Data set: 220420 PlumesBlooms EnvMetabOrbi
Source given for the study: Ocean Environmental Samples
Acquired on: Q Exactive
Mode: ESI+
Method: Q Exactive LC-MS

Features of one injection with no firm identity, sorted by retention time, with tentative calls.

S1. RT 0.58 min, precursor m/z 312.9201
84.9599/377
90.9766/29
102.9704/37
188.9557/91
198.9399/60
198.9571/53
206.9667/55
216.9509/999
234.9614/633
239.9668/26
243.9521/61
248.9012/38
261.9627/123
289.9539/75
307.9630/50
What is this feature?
Reads as inorganic or metal-containing ion. Confidence 0.80.

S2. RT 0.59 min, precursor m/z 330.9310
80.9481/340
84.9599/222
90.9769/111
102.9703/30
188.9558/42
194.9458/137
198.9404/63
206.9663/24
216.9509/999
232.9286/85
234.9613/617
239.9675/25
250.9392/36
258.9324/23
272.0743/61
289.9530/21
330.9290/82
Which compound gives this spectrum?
Reads as inorganic or metal-containing ion. Confidence 0.80.

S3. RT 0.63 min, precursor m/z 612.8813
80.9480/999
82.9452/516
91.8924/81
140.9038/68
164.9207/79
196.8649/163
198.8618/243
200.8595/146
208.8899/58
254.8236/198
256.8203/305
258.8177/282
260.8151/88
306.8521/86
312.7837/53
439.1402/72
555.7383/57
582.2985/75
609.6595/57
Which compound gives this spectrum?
Reads as inorganic or metal-containing ion. Confidence 0.80.

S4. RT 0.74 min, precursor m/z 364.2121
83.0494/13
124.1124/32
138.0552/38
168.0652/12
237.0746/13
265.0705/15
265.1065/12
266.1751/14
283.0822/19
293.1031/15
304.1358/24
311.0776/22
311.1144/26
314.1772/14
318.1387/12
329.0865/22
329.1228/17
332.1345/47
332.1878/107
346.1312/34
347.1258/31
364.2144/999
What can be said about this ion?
Fragments with one fitting formula: 168.0652 C8H10NO3+, 138.0552 C7H8NO2+, 124.1124 C8H14N+, 83.0494 C5H7O+.

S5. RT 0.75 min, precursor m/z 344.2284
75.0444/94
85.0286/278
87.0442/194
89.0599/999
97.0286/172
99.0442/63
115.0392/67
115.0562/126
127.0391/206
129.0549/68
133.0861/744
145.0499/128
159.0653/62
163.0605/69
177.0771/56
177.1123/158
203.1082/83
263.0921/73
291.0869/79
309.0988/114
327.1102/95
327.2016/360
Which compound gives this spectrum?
Tentatively heptaethylene glycol, OCCOCCOCCOCCOCCOCCOCCO (C14H30O8, [M+NH4]+). Confidence 0.62.
Structure candidates for C14H30O8 [M+NH4]+, most likely first: heptaethylene glycol, OCCOCCOCCOCCOCCOCCOCCO 62%; other 38%
Fragment ions: 327.2016: C14H31O8+ loss of NH3; 177.1123: C8H17O4+; 163.0605: C6H11O5+; 159.0653: C7H11O4+; 145.0499: C6H9O4+; 133.0861: C6H13O3+; 129.0549: C6H9O3+; 127.0391: C6H7O3+; 115.0392: C5H7O3+; 99.0442: C5H7O2+; 97.0286: C5H5O2+; 89.0599: C4H9O2+; 87.0442: C4H7O2+; 85.0286: C4H5O2+; 75.0444: C3H7O2+

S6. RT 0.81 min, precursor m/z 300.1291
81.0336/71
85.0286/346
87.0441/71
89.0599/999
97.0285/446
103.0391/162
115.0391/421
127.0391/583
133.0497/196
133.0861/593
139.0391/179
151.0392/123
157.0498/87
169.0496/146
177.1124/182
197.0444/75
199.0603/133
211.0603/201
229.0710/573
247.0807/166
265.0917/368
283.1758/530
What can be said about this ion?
Losses from the precursor: H2O + NH3 to 265.0917. Fragments with one fitting formula: 133.0861 C6H13O3+, 133.0497 C5H9O4+, 103.0391 C4H7O3+, 97.0285 C5H5O2+, 89.0599 C4H9O2+, 87.0441 C4H7O2+, 85.0286 C4H5O2+, 81.0336 C5H5O+. Commonly read as 133.0861 (polyethylene glycol unit), 89.0599 (polyethylene glycol unit), though other structures fit.

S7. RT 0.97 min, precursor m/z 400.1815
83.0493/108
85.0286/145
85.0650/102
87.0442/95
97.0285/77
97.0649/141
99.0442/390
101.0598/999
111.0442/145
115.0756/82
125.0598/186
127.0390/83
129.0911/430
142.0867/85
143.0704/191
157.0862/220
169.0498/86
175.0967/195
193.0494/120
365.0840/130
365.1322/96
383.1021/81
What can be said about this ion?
Best ion formula, uncertain: C15H30NO11+. Another ion of the same compound would help confirm this. Confidence 0.70.
Fragment ions: 193.0494: C10H9O4+; 175.0967: C8H15O4+; 169.0498: C8H9O4+; 157.0862: C8H13O3+; 143.0704: C7H11O3+; 142.0867: C7H12NO2+; 129.0911: C7H13O2+; 127.0390: C6H7O3+; 125.0598: C7H9O2+; 115.0756: C6H11O2+; 111.0442: C6H7O2+; 101.0598: C5H9O2+; 99.0442: C5H7O2+; 97.0649: C6H9O+; 97.0285: C5H5O2+; 87.0442: C4H7O2+; 85.0650: C5H9O+; 85.0286: C4H5O2+; 83.0493: C5H7O+

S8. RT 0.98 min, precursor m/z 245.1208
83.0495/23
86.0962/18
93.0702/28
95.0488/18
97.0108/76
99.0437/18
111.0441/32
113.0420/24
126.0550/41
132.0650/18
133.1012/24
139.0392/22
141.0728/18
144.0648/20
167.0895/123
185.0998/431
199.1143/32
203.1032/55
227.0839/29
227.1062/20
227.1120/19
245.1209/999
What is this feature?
Candidate ion formulas, none certain: C12H21O3S+ 0.91. Under C12H21O3S+: assigned ions: 185.0998 C10H17OS+, 167.0895 C10H15S+, 141.0728 C8H13S+, 139.0392 C7H7O3+, 133.1012 C10H13+, 113.0420 C6H9S+, 111.0441 C6H7O2+, 99.0437 C5H7O2+, 97.0108 C5H5S+, 95.0488 C6H7O+, 93.0702 C7H9+, 83.0495 C5H7O+. Losses from the precursor: C2H4O2 to 185.0998.

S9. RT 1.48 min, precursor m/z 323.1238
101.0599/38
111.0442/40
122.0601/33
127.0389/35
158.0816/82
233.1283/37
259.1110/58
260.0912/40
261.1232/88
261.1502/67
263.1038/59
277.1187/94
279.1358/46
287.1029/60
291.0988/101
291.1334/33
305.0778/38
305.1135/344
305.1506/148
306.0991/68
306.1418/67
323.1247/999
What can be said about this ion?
Ion formula C15H19N2O6+; adduct and structure open. A better scan would help confirm this. Confidence 0.97.
Fragment ions: 323.1247: C15H19N2O6+ precursor; 305.1135: C15H17N2O5+ loss of H2O; 291.0988: C14H15N2O5+ loss of CH4O; 287.1029: C15H15N2O4+ loss of 2 H2O; 277.1187: C14H17N2O4+ loss of CH2O2; 263.1038: C13H15N2O4+ loss of C2H4O2; 261.1232: C14H17N2O3+ loss of CH2O3; 260.0912: C14H14NO4+ loss of CH5NO2; 233.1283: C13H17N2O2+ loss of C2H2O4; 158.0816: C7H12NO3+; 127.0389: C6H7O3+; 122.0601: C7H8NO+; 111.0442: C6H7O2+; 101.0599: C5H9O2+

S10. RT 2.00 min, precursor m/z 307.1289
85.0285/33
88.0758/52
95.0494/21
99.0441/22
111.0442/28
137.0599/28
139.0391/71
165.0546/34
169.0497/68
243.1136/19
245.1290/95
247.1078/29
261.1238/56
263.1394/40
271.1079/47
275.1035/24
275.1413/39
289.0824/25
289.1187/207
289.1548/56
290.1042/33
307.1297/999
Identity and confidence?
Ion formula C15H19N2O5+; adduct and structure open. A better scan would help confirm this. Confidence 0.98.
Fragment ions: 307.1297: C15H19N2O5+ precursor; 289.1187: C15H17N2O4+ loss of H2O; 275.1035: C14H15N2O4+ loss of CH4O; 271.1079: C15H15N2O3+ loss of 2 H2O; 263.1394: C14H19N2O3+ loss of CO2; 261.1238: C14H17N2O3+ loss of CH2O2; 247.1078: C13H15N2O3+ loss of C2H4O2; 245.1290: C14H17N2O2+ loss of CH2O3; 243.1136: C14H15N2O2+ loss of CH2O2 + H2O; 169.0497: C8H9O4+; 165.0546: C9H9O3+; 139.0391: C7H7O3+; 137.0599: C8H9O2+; 111.0442: C6H7O2+; 99.0441: C5H7O2+; 95.0494: C6H7O+; 88.0758: C4H10NO+; 85.0285: C4H5O2+

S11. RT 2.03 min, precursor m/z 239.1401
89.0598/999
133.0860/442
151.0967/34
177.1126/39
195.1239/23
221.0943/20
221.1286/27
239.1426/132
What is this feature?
Likely formula C12H18N2O3 ([M+H]+, ion C12H19N2O3+). Confidence 0.86.
Structure candidates for C12H18N2O3 [M+H]+, most likely first: Secobarbital, C=CCC1(C(C)CCC)C(O)=NC(=O)N=C1O 15%; other 85%

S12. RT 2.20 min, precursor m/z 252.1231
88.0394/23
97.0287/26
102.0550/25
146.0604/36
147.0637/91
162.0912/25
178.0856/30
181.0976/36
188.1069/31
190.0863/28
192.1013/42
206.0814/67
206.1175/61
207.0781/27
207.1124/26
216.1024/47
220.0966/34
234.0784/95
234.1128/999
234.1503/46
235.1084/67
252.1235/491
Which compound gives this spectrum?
Likely formula C13H17NO4 ([M+H]+, ion C13H18NO4+). Confidence 0.88.
Fragment ions: 252.1235: C13H18NO4+ precursor; 234.1128: C13H16NO3+ loss of H2O; 216.1024: C13H14NO2+ loss of 2 H2O; 206.1175: C12H16NO2+ loss of CH2O2; 206.0814: C11H12NO3+ loss of C2H6O; 192.1013: C11H14NO2+ loss of C2H4O2

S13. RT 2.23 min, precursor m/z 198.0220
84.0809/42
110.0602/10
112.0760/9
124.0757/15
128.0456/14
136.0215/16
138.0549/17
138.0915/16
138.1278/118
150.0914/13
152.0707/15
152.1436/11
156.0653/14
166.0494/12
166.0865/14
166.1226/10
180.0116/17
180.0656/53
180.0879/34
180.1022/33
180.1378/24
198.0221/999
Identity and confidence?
Losses from the precursor: H2O to 180.0116. Fragments with one fitting formula: 138.0549 C7H8NO2+, 110.0602 C6H8NO+.

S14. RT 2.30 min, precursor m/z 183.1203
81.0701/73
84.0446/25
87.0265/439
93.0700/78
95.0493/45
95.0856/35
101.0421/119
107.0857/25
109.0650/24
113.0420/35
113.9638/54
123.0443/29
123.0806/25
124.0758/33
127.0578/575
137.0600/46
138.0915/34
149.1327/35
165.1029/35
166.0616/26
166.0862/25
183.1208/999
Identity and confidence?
Best ion formula, uncertain: C11H19S+. Confidence 0.76.
Fragment ions: 183.1208: C11H19S+ precursor; 149.1327: C11H17+ loss of H2S; 127.0578: C7H11S+ loss of C4H8; 113.0420: C6H9S+ loss of C5H10; 107.0857: C8H11+ loss of C3H8S; 101.0421: C5H9S+ loss of C6H10; 95.0856: C7H11+ loss of C4H8S; 93.0700: C7H9+ loss of C4H10S; 87.0265: C4H7S+ loss of C7H12; 81.0701: C6H9+

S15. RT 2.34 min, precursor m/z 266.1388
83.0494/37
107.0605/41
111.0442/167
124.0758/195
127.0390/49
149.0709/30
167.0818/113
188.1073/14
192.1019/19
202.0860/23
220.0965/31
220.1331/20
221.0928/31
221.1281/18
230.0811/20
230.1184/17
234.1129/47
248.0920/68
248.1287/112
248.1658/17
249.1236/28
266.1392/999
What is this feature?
Best ion formula, uncertain: C14H20NO4+. Confidence 0.80.
Fragment ions: 266.1392: C14H20NO4+ precursor; 248.1287: C14H18NO3+ loss of H2O; 234.1129: C13H16NO3+ loss of CH4O; 230.1184: C14H16NO2+ loss of 2 H2O; 220.1331: C13H18NO2+ loss of CH2O2; 220.0965: C12H14NO3+ loss of C2H6O; 202.0860: C12H12NO2+ loss of C2H8O2; 192.1019: C11H14NO2+ loss of C3H6O2; 188.1073: C12H14NO+ loss of C2H6O3; 127.0390: C6H7O3+; 124.0758: C7H10NO+; 111.0442: C6H7O2+; 83.0494: C5H7O+

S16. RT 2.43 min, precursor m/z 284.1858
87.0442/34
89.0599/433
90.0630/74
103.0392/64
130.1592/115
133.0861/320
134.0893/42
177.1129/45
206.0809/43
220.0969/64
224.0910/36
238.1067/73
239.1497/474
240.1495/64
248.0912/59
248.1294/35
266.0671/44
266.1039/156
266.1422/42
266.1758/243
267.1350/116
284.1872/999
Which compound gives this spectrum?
Best ion formula, uncertain: C15H26NO4+. Confidence 0.64.
Fragment ions: 284.1872: C15H26NO4+ precursor; 266.1758: C15H24NO3+ loss of H2O; 130.1592: C8H20N+; 103.0392: C4H7O3+; 87.0442: C4H7O2+

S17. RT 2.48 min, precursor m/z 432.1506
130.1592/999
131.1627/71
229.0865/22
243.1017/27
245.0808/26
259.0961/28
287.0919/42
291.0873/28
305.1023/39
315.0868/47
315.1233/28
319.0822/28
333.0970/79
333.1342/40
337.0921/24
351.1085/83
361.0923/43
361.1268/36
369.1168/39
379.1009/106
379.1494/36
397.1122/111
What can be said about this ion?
Best ion formula, uncertain: C18H26NO11+. Another ion of the same compound would help confirm this. Confidence 0.68.
Fragment ions: 397.1122: C18H21O10+ loss of H2O + NH3; 361.0923: C18H17O8+ loss of H9NO3; 351.1085: C17H19O8+ loss of CH7NO3; 333.0970: C17H17O7+ loss of CH9NO4; 315.0868: C17H15O6+; 287.0919: C16H15O5+; 130.1592: C8H20N+

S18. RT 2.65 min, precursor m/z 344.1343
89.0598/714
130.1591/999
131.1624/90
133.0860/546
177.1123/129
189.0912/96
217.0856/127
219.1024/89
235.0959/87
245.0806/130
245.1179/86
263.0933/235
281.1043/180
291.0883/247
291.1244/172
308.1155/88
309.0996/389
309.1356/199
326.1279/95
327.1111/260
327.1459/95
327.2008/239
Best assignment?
Ion formula C15H22NO8+; adduct and structure open. A better scan would help confirm this.

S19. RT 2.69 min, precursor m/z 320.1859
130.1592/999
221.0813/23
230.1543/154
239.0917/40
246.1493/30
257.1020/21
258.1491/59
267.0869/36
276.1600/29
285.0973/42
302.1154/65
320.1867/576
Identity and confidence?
Likely formula C18H25NO4 ([M+H]+, ion C18H26NO4+). Confidence 0.74.
Fragment ions: 320.1867: C18H26NO4+ precursor; 258.1491: C16H20NO2+ loss of C2H6O2; 230.1543: C15H20NO+ loss of C3H6O3; 130.1592: C8H20N+

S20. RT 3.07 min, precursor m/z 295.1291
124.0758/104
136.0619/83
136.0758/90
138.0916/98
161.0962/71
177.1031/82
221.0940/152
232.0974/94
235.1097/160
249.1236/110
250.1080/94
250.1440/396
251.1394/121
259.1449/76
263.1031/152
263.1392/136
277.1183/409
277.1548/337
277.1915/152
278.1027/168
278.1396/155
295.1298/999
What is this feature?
Best ion formula, uncertain: C14H19N2O5+. Confidence 0.75.
Fragment ions: 295.1298: C14H19N2O5+ precursor; 278.1027: C14H16NO5+ loss of NH3; 277.1183: C14H17N2O4+ loss of H2O; 263.1031: C13H15N2O4+ loss of CH4O; 251.1394: C13H19N2O3+ loss of CO2; 250.1080: C13H16NO4+ loss of CH3NO; 249.1236: C13H17N2O3+ loss of CH2O2; 232.0974: C13H14NO3+ loss of CH5NO2; 177.1031: C10H13N2O+; 161.0962: C11H13O+; 138.0916: C8H12NO+; 136.0758: C8H10NO+; 124.0758: C7H10NO+

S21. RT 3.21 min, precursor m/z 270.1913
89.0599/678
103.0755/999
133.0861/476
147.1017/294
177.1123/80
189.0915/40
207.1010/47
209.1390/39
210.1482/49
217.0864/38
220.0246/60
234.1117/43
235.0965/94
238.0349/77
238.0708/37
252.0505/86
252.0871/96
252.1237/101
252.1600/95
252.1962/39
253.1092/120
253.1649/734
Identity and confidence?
Tentatively 2,5,8,11,14-Pentaoxahexadecan-16-ol, COCCOCCOCCOCCOCCO (C11H24O6, [M+NH4]+). Confidence 0.66.
Structure candidates for C11H24O6 [M+NH4]+, most likely first: 2,5,8,11,14-Pentaoxahexadecan-16-ol, COCCOCCOCCOCCOCCO 66%; other 34%
Fragment ions: 253.1649: C11H25O6+ loss of NH3; 177.1123: C8H17O4+ loss of C3H11NO2; 147.1017: C7H15O3+; 133.0861: C6H13O3+; 103.0755: C5H11O2+; 89.0599: C4H9O2+

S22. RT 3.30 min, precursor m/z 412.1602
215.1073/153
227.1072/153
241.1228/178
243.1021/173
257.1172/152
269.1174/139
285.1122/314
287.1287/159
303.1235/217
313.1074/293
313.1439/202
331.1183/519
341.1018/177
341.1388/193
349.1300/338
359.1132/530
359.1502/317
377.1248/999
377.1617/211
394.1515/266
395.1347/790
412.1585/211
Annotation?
Likely formula C19H22O9 ([M+NH4]+, ion C19H26NO9+). Confidence 0.95.
Fragment ions: 412.1585: C19H26NO9+ precursor; 395.1347: C19H23O9+ loss of NH3; 359.1132: C19H19O7+ loss of 2 H2O + NH3; 341.1018: C19H17O6+ loss of H9NO3; 331.1183: C18H19O6+ loss of CH7NO3; 313.1074: C18H17O5+ loss of CH9NO4; 303.1235: C17H19O5+; 287.1287: C17H19O4+; 285.1122: C17H17O4+; 269.1174: C17H17O3+; 257.1172: C16H17O3+; 243.1021: C15H15O3+; 241.1228: C16H17O2+; 227.1072: C15H15O2+; 215.1073: C14H15O2+
